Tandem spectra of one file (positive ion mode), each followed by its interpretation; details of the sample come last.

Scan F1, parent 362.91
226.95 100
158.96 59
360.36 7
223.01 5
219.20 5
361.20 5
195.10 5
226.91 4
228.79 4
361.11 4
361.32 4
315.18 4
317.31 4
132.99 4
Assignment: Reads as inorganic or metal-containing ion. RT = 655 s

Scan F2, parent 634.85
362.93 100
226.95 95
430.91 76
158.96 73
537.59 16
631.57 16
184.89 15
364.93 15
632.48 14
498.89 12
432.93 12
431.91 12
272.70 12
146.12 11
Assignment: Reads as inorganic or metal-containing ion. A better scan would help confirm this. RT = 702 s

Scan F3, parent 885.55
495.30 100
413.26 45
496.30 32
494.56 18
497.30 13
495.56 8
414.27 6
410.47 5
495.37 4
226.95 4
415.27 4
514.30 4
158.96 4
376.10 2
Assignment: Best ion formula, uncertain: C55H73N4O6+. Another ion of the same compound would help confirm this. RT = 602 s

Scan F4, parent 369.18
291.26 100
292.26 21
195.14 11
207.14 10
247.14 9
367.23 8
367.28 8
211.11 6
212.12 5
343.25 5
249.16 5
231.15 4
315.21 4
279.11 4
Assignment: Best ion formula, uncertain: C21H25N2O4+. RT = 294 s

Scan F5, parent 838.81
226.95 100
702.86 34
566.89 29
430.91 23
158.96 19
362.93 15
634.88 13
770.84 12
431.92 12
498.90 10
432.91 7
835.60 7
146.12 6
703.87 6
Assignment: Probably not a sample metabolite as such: salt cluster ion, C9H11N2O25Na11K+. A better scan would help confirm this. RT = 739 s

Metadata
Organism or sample type: Cyanobacteria
Mass spectrometer: maXis
Preparation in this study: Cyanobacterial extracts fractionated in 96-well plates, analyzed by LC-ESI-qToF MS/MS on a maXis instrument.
Method: LC-ESI-qToF MS/MS, maXis
Data set: Cyanobacteria
